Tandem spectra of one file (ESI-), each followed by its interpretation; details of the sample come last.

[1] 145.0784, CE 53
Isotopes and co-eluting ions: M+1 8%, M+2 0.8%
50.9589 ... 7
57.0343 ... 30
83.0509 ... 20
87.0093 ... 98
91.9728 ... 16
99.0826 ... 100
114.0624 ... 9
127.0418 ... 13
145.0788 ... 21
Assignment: No annotation. Eluted at 1.4 min.

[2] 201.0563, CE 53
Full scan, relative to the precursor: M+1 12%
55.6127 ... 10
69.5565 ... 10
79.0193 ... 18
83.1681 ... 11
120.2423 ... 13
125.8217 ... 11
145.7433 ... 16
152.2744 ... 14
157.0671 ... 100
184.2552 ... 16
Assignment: Neutral losses: CO2 to 157.0671. Tentative composition C12H9O3-. A better scan would help confirm this. Eluted at 1.3 min.

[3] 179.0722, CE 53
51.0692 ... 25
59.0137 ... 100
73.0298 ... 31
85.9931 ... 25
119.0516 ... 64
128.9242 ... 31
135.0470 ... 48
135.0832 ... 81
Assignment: Neutral losses: CO2 to 135.0832, C2H4O2 to 119.0516. The spectrum may be mixed. Eluted at 1.4 min.

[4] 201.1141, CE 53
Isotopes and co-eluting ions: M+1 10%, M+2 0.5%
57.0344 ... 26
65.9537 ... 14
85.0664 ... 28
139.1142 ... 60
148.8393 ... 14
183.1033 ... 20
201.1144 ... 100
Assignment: Neutral losses: H2O to 183.1033. Eluted at 1.4 min.

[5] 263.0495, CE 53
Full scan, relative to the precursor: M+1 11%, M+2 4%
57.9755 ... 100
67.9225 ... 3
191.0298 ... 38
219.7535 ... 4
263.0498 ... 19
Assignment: Likely formula C12H12N2O3S ([M-H]-, ion C12H11N2O3S-). Eluted at 1.3 min.

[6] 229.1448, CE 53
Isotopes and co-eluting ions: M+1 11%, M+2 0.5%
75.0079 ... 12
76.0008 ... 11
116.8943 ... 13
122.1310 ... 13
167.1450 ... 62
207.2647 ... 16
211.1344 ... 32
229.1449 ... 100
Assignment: Neutral losses: H2O to 211.1344. Likely formula C12H22O4 ([M-H]-, ion C12H21O4-). Class: Fatty Acyls. Eluted at 1.3 min.
Chance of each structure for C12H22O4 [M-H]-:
Dodecanedioic acid, O=C(O)CCCCCCCCCCC(=O)O, p=49%
other, p=51%

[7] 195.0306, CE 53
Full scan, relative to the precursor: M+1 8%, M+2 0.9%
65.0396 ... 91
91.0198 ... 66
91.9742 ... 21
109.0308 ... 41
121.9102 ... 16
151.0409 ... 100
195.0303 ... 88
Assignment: Neutral losses: CO2 to 151.0409, C3H2O3 to 109.0308. Likely formula C9H8O5 ([M-H]-, ion C9H7O5-). Eluted at 1.3 min.
Chance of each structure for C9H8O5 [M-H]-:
(3-carboxyoxyphenyl) acetate, CC(=O)Oc1cccc(OC(=O)O)c1, p=16%
other, p=84%

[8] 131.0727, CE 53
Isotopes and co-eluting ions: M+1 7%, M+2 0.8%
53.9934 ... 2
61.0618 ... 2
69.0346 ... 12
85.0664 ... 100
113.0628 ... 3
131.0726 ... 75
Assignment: Unknown. Eluted at 1.4 min.

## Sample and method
Organism: Rattus norvegicus
Mass spectrometer: Thermo Q Exactive Orbitrap
Preparation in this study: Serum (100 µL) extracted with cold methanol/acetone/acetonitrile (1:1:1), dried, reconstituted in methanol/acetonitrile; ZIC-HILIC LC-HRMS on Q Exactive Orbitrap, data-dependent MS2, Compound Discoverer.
Treatment: vehicle (saline)
Time: 3 weeks treatment
Material: serum
Health: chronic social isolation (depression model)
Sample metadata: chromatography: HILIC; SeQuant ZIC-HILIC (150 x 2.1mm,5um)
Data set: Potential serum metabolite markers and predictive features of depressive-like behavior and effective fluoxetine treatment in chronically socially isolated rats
